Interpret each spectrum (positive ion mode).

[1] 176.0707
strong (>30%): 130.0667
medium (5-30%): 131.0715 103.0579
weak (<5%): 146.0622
Tentatively Indole-3-acetic acid, O=C(O)Cc1c[nH]c2ccccc12 (C10H9NO2, [M+H]+). Class: Indoles and derivatives. A better scan would help confirm this. Observed at 195 s.
Possible structures for C10H9NO2 [M+H]+ (probability): Indole-3-acetic acid, O=C(O)Cc1c[nH]c2ccccc12 (67%) | not listed (33%)
Peak formulas, by exact mass: 130.0667 C9H8N+

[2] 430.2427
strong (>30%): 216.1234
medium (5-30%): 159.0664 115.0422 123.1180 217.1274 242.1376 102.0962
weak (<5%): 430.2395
Likely COC(=O)CCC(=O)OCCN1C(C)(C)CC(OC(=O)CCC(=O)OC)CC1(C)C (C21H35NO8, [M+H]+). Observed at 196 s.
Possible structures for C21H35NO8 [M+H]+ (probability): COC(=O)CCC(=O)OCCN1C(C)(C)CC(OC(=O)CCC(=O)OC)CC1(C)C (78%) | not listed (22%)
Peak formulas, by exact mass: 216.1234 C10H18NO4+ | 159.0664 C7H11O4+ (*CCOC(=O)CCC(=O)OC) | 123.1180 C9H15+ | 115.0422 C8H5N+•

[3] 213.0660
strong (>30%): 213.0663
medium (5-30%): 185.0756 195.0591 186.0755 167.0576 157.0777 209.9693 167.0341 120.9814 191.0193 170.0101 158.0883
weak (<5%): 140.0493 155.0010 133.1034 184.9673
Tentative composition C12H9N2O2+. Observed at 231 s.

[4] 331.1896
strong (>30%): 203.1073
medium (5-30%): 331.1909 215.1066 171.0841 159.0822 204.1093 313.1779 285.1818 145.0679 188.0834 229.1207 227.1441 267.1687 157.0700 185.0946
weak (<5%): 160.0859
Likely formula C20H26O4 ([M+H]+, ion C20H27O4+). A better scan would help confirm this. Observed at 274 s.
Possible structures for C20H26O4 [M+H]+ (probability): 15-Hydroxy-7-oxodehydroabietic acid, CC(C)(O)c1ccc2c(c1)C(=O)CC1C(C)(C(=O)O)CCCC21C (46%) | CC(C)c1c(O)ccc2c1C(=O)CC1C(C)(C(=O)O)CCCC21C (3%) | not listed (51%)
Peak formulas, by exact mass: 331.1909 C20H27O4+ precursor | 227.1441 C16H19O+ | 215.1066 C14H15O2+ | 203.1073 C13H15O2+ | 159.0822 C11H11O+

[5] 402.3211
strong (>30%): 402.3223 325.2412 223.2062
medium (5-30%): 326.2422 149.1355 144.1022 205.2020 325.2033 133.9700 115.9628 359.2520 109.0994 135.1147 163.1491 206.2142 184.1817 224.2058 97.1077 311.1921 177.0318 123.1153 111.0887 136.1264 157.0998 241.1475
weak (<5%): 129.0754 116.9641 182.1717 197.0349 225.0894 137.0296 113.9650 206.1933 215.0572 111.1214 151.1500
Tentative composition C22H44NO5+. A better scan would help confirm this. Observed at 274 s.

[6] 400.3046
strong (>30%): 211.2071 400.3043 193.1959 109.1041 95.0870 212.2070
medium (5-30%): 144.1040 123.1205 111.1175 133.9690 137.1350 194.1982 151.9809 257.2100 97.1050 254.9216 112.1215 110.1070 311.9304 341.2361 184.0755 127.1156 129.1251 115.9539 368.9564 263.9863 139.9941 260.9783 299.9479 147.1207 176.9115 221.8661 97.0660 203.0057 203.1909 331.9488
Small ions: 111.1175 C8H15+, 97.0660 C6H9O+. Observed at 279 s.

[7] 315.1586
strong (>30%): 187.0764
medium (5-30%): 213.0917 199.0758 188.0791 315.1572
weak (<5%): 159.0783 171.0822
Tentatively CC(=O)c1ccc2c(c1)C(=O)CC1C(C)(C(=O)O)CCCC21C (C19H22O4, [M+H]+). Class: Prenol lipids. Observed at 279 s.
Possible structures for C19H22O4 [M+H]+ (probability): CC(=O)c1ccc2c(c1)C(=O)CC1C(C)(C(=O)O)CCCC21C (60%) | not listed (40%)
Peak formulas, by exact mass: 315.1572 C19H23O4+ precursor | 213.0917 C14H13O2+ | 199.0758 C13H11O2+ | 187.0764 C12H11O2+ | 171.0822 C12H11O+

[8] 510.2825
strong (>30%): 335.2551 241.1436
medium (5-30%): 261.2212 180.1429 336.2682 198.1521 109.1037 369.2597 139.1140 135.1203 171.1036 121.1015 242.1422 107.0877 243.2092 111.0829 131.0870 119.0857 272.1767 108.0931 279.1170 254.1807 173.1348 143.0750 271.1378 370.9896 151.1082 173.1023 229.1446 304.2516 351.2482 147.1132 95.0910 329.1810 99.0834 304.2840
Small ions: 151.1082 C5H15N2O3+, 147.1132 C6H15N2O2+, 131.0870 C10H11+, 121.1015 C9H13+, 119.0857 C9H11+. Observed at 298 s.

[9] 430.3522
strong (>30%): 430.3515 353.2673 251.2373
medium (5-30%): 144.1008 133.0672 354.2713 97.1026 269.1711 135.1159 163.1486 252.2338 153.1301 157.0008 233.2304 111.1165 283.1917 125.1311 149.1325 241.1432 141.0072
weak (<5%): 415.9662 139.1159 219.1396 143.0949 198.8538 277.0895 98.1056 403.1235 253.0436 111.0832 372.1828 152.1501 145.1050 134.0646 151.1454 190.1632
Small ions: 163.1486 C12H19+, 149.1325 C11H17+, 97.1026 C7H13+. Observed at 305 s.

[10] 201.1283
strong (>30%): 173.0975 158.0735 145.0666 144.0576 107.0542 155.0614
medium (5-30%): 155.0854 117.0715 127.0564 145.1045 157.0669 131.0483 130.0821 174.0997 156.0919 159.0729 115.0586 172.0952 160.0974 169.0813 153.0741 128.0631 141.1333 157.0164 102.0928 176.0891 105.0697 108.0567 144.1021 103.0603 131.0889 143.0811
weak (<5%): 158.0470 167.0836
Tentative composition C14H17O+. A better scan would help confirm this. Observed at 307 s.
Peak formulas, by exact mass: 173.0975 C12H13O+ | 158.0735 C11H10O+• | 155.0854 C12H11+ | 144.0576 C10H8O+• | 105.0697 C8H9+

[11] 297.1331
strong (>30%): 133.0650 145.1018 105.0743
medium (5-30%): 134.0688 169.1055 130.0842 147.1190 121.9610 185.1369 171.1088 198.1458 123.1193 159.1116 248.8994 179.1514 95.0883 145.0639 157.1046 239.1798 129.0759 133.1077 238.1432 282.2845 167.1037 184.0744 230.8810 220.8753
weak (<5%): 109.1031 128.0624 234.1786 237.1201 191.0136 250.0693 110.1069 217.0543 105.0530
Tentative composition C15H21O6+. Observed at 308 s.
Possible structures for C15H20O6 [M+H]+ (probability): Cyclocalopin A, CC1=CCC2(C(O)C1=O)C1C(C)COC(=O)C1OC2(C)O (22%) | not listed (78%)
Peak formulas, by exact mass: 145.1018 C11H13+ | 133.0650 C9H9O+

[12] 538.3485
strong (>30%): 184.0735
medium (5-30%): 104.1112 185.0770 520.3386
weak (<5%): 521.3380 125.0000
Probably LPC 18:1;O, C26H52NO8P, as [M+H]+. A better scan would help confirm this. Observed at 308 s.
Peak formulas, by exact mass: 184.0735 C5H15NO4P+ | 125.0000 C2H6O4P+

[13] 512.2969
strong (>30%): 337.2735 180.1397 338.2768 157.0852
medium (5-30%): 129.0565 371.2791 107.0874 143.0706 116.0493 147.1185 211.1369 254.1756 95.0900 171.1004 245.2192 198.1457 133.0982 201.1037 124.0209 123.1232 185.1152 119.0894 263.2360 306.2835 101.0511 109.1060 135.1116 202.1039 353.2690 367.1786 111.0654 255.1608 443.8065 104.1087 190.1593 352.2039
Precursor loses C2H8NO4P to 371.2791. Small ions: 147.1185 C11H15+, 116.0493 C8H6N+. Observed at 309 s.

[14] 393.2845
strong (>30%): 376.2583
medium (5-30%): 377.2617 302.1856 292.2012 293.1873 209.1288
Tentative composition C21H37N4O3+. This ion alone may not settle the call. Observed at 312 s.

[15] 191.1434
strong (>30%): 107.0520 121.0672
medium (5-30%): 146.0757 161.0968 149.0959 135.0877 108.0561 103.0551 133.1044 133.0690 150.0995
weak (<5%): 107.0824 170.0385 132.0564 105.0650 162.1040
Ion formula C13H19O+; adduct and structure open. A better scan would help confirm this. Some main peaks are unassigned, so the spectrum may be mixed. Observed at 314 s.

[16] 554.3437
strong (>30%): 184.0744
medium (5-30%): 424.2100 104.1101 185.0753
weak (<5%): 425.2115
Likely formula C26H52NO9P ([M+H]+, ion C26H53NO9P+). Class: Glycerophospholipids. A better scan would help confirm this. Observed at 316 s.
Possible structures for C26H52NO9P [M+H]+ (probability): CC(=O)OC(COCCCCCCCCCCCCCCCC(=O)O)COP(=O)([O-])OCC[N+](C)(C)C (8%) | not listed (92%)
Peak formulas, by exact mass: 424.2100 C18H35NO8P+ | 184.0744 C5H15NO4P+

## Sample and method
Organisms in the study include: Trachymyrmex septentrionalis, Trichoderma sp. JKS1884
Acquired on: maXis
Study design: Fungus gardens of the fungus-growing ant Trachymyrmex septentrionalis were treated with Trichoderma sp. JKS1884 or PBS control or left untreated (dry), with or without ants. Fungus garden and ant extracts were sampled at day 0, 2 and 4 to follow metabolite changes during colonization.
Sample: treatment: Trichoderma sp. JKS1884; extract: dichloromethane:methanol 2:1; material: ants; time: day 0
Data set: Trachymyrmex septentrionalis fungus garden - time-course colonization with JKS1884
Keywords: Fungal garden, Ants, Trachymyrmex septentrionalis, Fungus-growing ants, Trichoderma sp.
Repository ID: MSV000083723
